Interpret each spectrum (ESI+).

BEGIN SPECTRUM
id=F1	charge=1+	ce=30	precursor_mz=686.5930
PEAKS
313.2735, 100.0 = C19H37O3+ / 239.2368, 15.5 = C16H31O+ / 95.0855, 12.8 = C7H11+ / 109.1011, 9.0 = C8H13+ /
81.0698, 7.5 = C6H9+ / 83.0855, 6.8 = C6H11+ / 123.1168, 5.2 = C9H15+ / 97.1011, 4.8 = C7H13+ /
264.2682, 4.6 = C18H34N+ / 85.1012, 4.4 = C6H13+
END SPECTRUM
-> Tentative composition C40H80NO7+. Likely class: Glycerolipids. Retention 7.1 min.

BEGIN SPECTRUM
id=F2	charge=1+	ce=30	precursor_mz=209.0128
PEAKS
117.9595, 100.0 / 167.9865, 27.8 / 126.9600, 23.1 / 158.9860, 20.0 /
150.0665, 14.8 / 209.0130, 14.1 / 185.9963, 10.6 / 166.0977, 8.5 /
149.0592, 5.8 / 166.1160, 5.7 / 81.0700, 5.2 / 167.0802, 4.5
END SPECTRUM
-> No annotation. Retention 7.3 min.

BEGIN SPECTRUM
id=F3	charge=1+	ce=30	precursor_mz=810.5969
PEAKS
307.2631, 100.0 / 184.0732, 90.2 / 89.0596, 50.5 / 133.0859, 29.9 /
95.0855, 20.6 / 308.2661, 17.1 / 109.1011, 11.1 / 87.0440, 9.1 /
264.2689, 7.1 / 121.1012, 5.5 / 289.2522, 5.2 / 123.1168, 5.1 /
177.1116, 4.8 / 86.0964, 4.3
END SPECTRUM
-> Low-mass fragments fit 133.0859 C6H13O3+, 123.1168 C9H15+, 121.1012 C9H13+, 109.1011 C8H13+, 95.0855 C7H11+, 89.0596 C4H9O2+, 87.0440 C4H7O2+. Often a marker: 133.0859 (polyethylene glycol unit), 89.0596 (polyethylene glycol unit); isomers are possible. Retention 7.1 min.

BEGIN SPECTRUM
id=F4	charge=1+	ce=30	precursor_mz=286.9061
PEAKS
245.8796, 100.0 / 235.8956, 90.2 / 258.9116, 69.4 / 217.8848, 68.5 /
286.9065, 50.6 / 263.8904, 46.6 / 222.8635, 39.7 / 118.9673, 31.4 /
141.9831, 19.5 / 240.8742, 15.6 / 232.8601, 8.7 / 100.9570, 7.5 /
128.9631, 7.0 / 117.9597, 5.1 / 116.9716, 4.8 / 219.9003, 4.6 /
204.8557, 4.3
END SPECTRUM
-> Likely inorganic or metal-containing ion. Retention 7.3 min.

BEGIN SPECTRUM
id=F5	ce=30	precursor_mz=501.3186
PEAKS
501.3179, 100.0 = C28H46NaO6+ (precursor) / 89.0596, 1.3 / 307.2632, 1.0 = C20H35O2+ / 81.0697, 0.8 = C6H9+ /
95.0857, 0.7 = C7H11+ / 133.0861, 0.6
END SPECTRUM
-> C28H46NaO6+; most likely C28H46O6 as [M+Na]+. No structure assigned. Likely class: Prenol lipids. Another ion of the same compound would help confirm this. Retention 7.0 min.

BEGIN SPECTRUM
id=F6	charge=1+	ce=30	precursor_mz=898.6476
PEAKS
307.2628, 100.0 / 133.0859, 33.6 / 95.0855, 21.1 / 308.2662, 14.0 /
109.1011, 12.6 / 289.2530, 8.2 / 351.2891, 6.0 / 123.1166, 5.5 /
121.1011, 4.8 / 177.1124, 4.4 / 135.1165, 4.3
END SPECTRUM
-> Low-mass fragments fit 133.0859 C6H13O3+, 123.1166 C9H15+, 109.1011 C8H13+, 95.0855 C7H11+. Often a marker: 133.0859 (polyethylene glycol unit); isomers are possible. Retention 7.1 min.

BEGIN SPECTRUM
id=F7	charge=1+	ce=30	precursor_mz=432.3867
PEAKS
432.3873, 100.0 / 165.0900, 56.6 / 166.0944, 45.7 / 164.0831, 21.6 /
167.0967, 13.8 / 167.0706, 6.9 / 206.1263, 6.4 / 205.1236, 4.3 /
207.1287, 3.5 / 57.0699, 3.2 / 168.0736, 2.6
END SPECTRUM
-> Low-mass fragments fit 167.0706 C9H11O3+, 57.0699 C4H9+. Retention 7.2 min.

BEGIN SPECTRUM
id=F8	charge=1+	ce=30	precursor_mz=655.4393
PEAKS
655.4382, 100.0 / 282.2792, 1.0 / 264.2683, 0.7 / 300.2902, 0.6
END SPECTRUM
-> Ion formula C34H64NaO10+; adduct and structure open. Another ion of the same compound would help confirm this. Retention 7.2 min.

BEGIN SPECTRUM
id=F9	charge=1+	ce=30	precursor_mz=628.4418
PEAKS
257.2261, 100.0 = C19H29+ / 329.2473, 67.1 = C22H33O2+ / 161.1324, 38.1 = C12H17+ / 89.0596, 15.5 /
133.0859, 12.5 / 229.1947, 11.2 = C17H25+ / 97.1011, 6.7 = C7H13+ / 111.1168, 5.8 = C8H15+
END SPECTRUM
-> C34H62NO9+; most likely C34H58O9 as [M+NH4]+. No structure assigned. Retention 7.1 min.

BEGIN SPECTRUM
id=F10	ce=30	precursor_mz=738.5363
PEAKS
307.2630, 100.0 = C20H35O2+ / 311.2943, 86.1 = C20H39O2+ / 89.0596, 40.5 = C4H9O2+ / 133.0859, 26.2 = C6H13O3+ /
95.0855, 14.7 = C7H11+ / 81.0699, 13.0 = C6H9+ / 109.1012, 7.7 = C8H13+ / 87.0440, 7.7 = C4H7O2+ /
433.2326, 7.3 / 308.2669, 5.1 / 289.2519, 4.7 = C20H33O+
END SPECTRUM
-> Tentatively CCCCCC=CCC=CCCCCCCCC(=O)OCCOCCOCCOCCOCCOCCOCCOCCOCCOCCO or a related isomer (C38H72O12, [M+NH4]+). Retention 7.0 min.
Structure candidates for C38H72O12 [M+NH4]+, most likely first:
- CCCCCC=CCC=CCCCCCCCC(=O)OCCOCCOCCOCCOCCOCCOCCOCCOCCOCCO: 66%
- not listed: 34%

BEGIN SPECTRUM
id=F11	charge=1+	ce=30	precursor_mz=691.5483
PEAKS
691.5475, 100.0 = C40H76NaO7+ (precursor) / 353.2660, 5.4 = C19H38NaO4+ / 361.2714, 1.5 = C21H38NaO3+ / 115.0366, 0.7 = C3H8NaO3+
END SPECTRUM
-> C40H76NaO7+; most likely C40H76O7 as [M+Na]+. No structure assigned. Another ion of the same compound would help confirm this. Retention 7.1 min.

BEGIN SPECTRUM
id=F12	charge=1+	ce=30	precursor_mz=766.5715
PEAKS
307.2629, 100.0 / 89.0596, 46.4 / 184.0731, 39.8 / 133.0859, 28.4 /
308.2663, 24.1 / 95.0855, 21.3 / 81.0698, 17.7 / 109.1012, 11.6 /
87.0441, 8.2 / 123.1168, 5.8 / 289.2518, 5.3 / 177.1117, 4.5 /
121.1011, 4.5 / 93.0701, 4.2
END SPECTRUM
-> Low-mass fragments fit 133.0859 C6H13O3+, 123.1168 C9H15+, 109.1012 C8H13+, 95.0855 C7H11+, 89.0596 C4H9O2+, 87.0441 C4H7O2+, 81.0698 C6H9+. Often a marker: 133.0859 (polyethylene glycol unit), 89.0596 (polyethylene glycol unit); isomers are possible. Retention 7.1 min.

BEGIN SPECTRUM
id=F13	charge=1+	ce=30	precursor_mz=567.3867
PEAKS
567.3862, 100.0 = C30H56NaO8+ (precursor) / 63.0437, 4.8 = C2H7O2+ / 329.2469, 1.2 / 257.2262, 1.2 = C19H29+ /
89.0597, 0.8 / 264.2689, 0.7 / 282.2775, 0.7 / 548.5387, 0.5 /
133.0860, 0.5
END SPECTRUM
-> Tentatively CCCCCC=CCC=CCCCCCCCC(=O)OCCOCCOCCOCCOCCOCCO or a related isomer (C30H56O8, [M+Na]+). Likely class: Fatty Acyls. Another ion of the same compound would help confirm this. Retention 7.2 min.

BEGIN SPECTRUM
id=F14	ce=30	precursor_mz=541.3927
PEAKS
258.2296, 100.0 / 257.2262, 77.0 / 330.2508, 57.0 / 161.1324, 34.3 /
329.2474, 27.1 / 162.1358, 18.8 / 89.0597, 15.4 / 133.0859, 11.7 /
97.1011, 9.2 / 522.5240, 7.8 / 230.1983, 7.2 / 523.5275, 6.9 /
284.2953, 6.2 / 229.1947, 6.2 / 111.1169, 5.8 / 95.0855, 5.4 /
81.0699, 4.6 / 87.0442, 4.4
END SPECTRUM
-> Ion formula C30H54NO7+; adduct and structure open. What was isolated is the M+1 isotope of that ion. Retention 7.2 min.

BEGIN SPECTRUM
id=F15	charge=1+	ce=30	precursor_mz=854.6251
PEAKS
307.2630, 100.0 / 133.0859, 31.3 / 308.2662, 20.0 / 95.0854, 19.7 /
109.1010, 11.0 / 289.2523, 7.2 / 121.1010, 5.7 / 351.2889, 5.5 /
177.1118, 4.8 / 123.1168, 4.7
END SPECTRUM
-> Low-mass fragments fit 133.0859 C6H13O3+, 121.1010 C9H13+, 109.1010 C8H13+, 95.0854 C7H11+. Often a marker: 133.0859 (polyethylene glycol unit); isomers are possible. Retention 7.1 min.

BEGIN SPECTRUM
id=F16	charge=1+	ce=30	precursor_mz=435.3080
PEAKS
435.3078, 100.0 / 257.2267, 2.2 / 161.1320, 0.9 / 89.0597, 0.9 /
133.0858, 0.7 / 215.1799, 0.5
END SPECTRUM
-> Low-mass fragments fit 161.1320 C12H17+, 133.0858 C6H13O3+, 89.0597 C4H9O2+. Often a marker: 133.0858 (polyethylene glycol unit), 89.0597 (polyethylene glycol unit); isomers are possible. Retention 7.2 min.

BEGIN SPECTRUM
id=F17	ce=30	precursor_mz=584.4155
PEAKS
257.2263, 100.0 = C19H29+ / 329.2476, 62.5 / 161.1325, 33.3 = C12H17+ / 89.0597, 29.5 /
133.0860, 22.3 / 566.5523, 15.2 / 229.1953, 8.9 = C17H25+ / 97.1011, 8.5 = C7H13+ /
298.3105, 7.5 = C19H40NO+ / 111.1169, 7.3 = C8H15+ / 87.0441, 6.2 = C4H7O2+ / 548.5392, 5.2 /
177.1118, 4.8
END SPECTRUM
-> C32H58NO8+; most likely C32H54O8 as [M+NH4]+. No structure assigned. Retention 7.2 min.

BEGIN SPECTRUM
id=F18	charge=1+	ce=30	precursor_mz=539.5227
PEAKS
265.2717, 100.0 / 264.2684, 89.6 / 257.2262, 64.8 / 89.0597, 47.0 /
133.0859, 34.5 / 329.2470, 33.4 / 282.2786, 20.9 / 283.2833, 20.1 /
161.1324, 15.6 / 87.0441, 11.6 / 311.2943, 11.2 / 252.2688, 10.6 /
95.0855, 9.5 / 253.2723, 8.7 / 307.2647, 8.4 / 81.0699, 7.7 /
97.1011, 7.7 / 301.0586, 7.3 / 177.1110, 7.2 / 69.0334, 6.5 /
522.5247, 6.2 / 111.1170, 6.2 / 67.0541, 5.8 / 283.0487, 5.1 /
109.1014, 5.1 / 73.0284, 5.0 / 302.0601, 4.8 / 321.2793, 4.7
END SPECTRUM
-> Ion formula C34H68NO3+; adduct and structure open. Likely class: Sphingolipids. What was isolated is the M+1 isotope of that ion. Retention 7.2 min.

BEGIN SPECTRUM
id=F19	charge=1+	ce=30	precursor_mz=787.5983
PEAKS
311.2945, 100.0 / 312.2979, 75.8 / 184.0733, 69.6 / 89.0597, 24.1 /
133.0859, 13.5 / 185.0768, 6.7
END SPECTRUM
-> Low-mass fragments fit 133.0859 C6H13O3+, 89.0597 C4H9O2+. Often a marker: 89.0597 (polyethylene glycol unit); isomers are possible. Retention 7.2 min.

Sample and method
Sample origin: Lacticaseibacillus casei
MS platform: Thermo Orbitrap Exploris 120
Sample metadata: medium: MRS; treatment: hydrogen peroxide oxidative stress; dose: 1.5 mM; genotype: wild type; material: bacterial cells; method: positive ion mode, reversed phase; time: 2 hours
Title: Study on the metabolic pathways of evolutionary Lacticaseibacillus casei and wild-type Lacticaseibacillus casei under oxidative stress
